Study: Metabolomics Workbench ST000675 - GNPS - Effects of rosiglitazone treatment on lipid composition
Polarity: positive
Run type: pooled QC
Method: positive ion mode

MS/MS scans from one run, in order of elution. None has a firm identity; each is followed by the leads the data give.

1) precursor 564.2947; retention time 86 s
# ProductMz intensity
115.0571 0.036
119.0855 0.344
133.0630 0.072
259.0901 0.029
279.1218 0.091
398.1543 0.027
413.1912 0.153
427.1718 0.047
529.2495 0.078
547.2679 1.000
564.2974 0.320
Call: Best ion formula, uncertain: C33H42NO7+. (p = 0.57).
Fragment ions: 119.0855: C9H11+; 279.1218: C15H19O5+; 547.2679: C33H39O7+ loss of NH3; 564.2974: C33H42NO7+ (precursor)

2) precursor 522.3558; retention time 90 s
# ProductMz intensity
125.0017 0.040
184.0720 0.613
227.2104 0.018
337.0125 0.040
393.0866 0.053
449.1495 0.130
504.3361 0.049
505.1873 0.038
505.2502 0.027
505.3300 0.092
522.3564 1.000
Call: Composition C26H53NO7P+; not identified further. This scan alone may not settle the call. (p = 0.97).
Fragment ions: 505.3300: C26H50O7P+ loss of NH3; 522.3564: C26H53NO7P+ (precursor)

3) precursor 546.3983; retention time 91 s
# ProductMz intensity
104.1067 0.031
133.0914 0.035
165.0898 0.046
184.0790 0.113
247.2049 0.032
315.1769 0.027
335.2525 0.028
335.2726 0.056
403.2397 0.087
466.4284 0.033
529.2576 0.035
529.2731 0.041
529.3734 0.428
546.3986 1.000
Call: C29H56NO8+; most likely C29H52O8 as [M+NH4]+. No structure assigned. This scan alone may not settle the call. (p = 0.87).
Fragment ions: 247.2049: C17H27O+; 529.3734: C29H53O8+ loss of NH3; 546.3986: C29H56NO8+ (precursor)
Ranked candidates for C29H52O8 [M+NH4]+: CCCCCCC(C)(C)c1ccc(OCCOCCOCCOCCOCCOCCOCCO)cc1, p=0.25; CCCCCCCCCc1ccc(OCCOCCOCCOCCOCCOCCOCCO)cc1, p=0.12; CCC(C)CCC(CC)c1ccc(OCCOCCOCCOCCOCCOCCOCCO)cc1, p=0.04; CC(C)CCCCCCc1ccc(OCCOCCOCCOCCOCCOCCOCCO)cc1, p=0.03; other, p=0.56

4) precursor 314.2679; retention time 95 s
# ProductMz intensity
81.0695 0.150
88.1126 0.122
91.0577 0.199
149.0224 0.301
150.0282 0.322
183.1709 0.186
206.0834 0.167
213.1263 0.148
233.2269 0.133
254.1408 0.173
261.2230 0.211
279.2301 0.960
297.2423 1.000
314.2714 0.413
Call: C18H36NO3+; most likely C18H32O3 as [M+NH4]+. No structure assigned. This scan alone may not settle the call. (p = 0.87).
Fragment ions: 81.0695: C6H9+; 233.2269: C17H29+ loss of CH7NO3; 261.2230: C18H29O+ loss of 2 H2O + NH3; 279.2301: C18H31O2+ loss of H2O + NH3; 297.2423: C18H33O3+ loss of NH3; 314.2714: C18H36NO3+ (precursor)

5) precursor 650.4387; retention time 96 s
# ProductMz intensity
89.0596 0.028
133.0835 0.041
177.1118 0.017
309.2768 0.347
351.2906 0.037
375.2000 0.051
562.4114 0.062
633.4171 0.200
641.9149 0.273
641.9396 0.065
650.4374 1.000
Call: Precursor loses NH3 to 633.4171. Low-mass fragments fit 89.0596 C4H9O2+.

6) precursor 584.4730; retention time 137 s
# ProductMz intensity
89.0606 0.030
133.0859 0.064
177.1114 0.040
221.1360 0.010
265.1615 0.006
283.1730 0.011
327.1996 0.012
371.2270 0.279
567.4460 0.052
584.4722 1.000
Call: Tentatively CCCCCCCCCCCCCCOCCOCCOCCOCCOCCOCCOCCOCCO or a related isomer (C30H62O9, [M+NH4]+). Likely class: Organooxygen compounds. (p = 0.51).
Fragment ions: 89.0606: C4H9O2+; 133.0859: C6H13O3+; 177.1114: C8H17O4+; 327.1996: C14H31O8+; 371.2270: C16H35O9+; 567.4460: C30H63O9+ loss of NH3; 584.4722: C30H66NO9+ (precursor)
Ranked candidates for C30H62O9 [M+NH4]+: CCCCCCCCCCCCCCOCCOCCOCCOCCOCCOCCOCCOCCO, p=0.39; CCCCCCCCCCCCC(C)OCCOCCOCCOCCOCCOCCOCCOCCO (in silico), p=0.05; other, p=0.56

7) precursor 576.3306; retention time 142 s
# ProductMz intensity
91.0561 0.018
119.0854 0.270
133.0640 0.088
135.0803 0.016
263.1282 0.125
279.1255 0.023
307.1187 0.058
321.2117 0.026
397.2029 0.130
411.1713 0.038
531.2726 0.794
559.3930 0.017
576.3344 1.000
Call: Precursor loses C2H7N to 531.2726. Low-mass fragments fit 119.0854 C9H11+.

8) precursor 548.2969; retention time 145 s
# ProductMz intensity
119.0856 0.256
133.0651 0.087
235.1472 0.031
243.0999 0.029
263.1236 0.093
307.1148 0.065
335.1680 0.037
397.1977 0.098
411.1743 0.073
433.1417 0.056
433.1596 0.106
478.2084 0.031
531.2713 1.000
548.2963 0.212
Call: Precursor loses NH3 to 531.2713. Ranked ion formulas (unconfirmed): C28H42N3O8+ (86% of fragment height); C29H46N3O3S2+ (88% of fragment height). Assuming C28H42N3O8+: fragment formulas: 531.2713 C28H39N2O8+, 433.1596 C21H25N2O8+, 411.1743 C19H27N2O8+, 397.1977 C19H29N2O7+, 307.1148 C11H19N2O8+, 263.1236 C10H19N2O6+, 133.0651 C9H9O+, 119.0856 C9H11+.

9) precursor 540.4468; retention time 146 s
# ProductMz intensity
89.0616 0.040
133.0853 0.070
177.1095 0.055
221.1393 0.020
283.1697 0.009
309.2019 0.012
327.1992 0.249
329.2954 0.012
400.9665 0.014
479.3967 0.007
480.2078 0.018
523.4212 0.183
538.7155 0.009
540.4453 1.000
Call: C28H62NO8+; most likely C28H58O8 as [M+NH4]+. No structure assigned. (p = 0.86).
Fragment ions: 327.1992: C14H31O8+; 523.4212: C28H59O8+ loss of NH3; 540.4453: C28H62NO8+ (precursor)
Ranked candidates for C28H58O8 [M+NH4]+: CCCCCCCCCCCCCCOCCOCCOCCOCCOCCOCCOCCO, p=0.26; CCCCCCCCCCCCC(C)OCCOCCOCCOCCOCCOCCOCCO (in silico), p=0.06; other, p=0.68

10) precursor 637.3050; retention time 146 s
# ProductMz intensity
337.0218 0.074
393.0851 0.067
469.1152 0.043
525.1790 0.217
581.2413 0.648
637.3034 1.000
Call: Best ion formula, uncertain: C33H51O8P2+. This ion alone may not settle the call. (p = 0.73).
Fragment ions: 393.0851: C15H23O8P2+; 469.1152: C21H27O8P2+; 525.1790: C25H35O8P2+; 581.2413: C29H43O8P2+ loss of C4H8; 637.3034: C33H51O8P2+ (precursor)

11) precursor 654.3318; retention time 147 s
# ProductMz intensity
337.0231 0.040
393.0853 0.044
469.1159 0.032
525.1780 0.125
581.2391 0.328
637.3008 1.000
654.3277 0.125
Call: Best ion formula, uncertain: C33H54NO8P2+.

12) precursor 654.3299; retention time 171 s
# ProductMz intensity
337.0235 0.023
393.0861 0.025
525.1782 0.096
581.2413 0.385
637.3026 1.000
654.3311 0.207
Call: Best ion formula, uncertain: C33H54NO8P2+. (p = 0.51).
Fragment ions: 525.1782: C25H35O8P2+; 581.2413: C29H43O8P2+ loss of C4H11N; 637.3026: C33H51O8P2+ loss of NH3; 654.3311: C33H54NO8P2+ (precursor)
Ranked candidates for C33H50O8P2 [M+NH4]+: CC(C)(C)c1ccc(OP2(=O)OCC3(CO2)COP(=O)(Oc2ccc(C(C)(C)C)cc2C(C)(C)C)OC3)c(C(C)(C)C)c1, p=0.38; other, p=0.62

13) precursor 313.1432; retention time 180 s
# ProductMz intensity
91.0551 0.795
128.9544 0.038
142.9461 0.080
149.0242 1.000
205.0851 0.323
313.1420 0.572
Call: [M+H]+ of C19H20O4; probably Benzyl butyl phthalate, CCCCOC(=O)c1ccccc1C(=O)OCc1ccccc1 or a near isomer. Likely class: Benzene and substituted derivatives. (p = 0.81).
Fragment ions: 91.0551: C7H7+; 149.0242: C8H5O3+; 205.0851: C12H13O3+; 313.1420: C19H21O4+ (precursor)
Ranked candidates for C19H20O4 [M+H]+: Benzyl butyl phthalate, CCCCOC(=O)c1ccccc1C(=O)OCc1ccccc1, p=0.45; other, p=0.55

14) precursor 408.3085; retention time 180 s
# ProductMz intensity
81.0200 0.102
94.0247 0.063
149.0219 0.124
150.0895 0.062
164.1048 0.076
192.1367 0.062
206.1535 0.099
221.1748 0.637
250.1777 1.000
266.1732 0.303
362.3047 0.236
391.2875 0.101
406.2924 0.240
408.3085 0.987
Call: Best ion formula, uncertain: C24H42NO4+. This scan alone may not settle the call.

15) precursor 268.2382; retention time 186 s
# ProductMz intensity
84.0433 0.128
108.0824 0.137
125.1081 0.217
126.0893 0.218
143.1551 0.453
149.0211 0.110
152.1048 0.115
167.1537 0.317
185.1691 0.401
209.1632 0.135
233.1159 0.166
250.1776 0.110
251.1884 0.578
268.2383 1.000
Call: Low-mass fragments fit 143.1551 C8H19N2+, 125.1081 C7H13N2+.
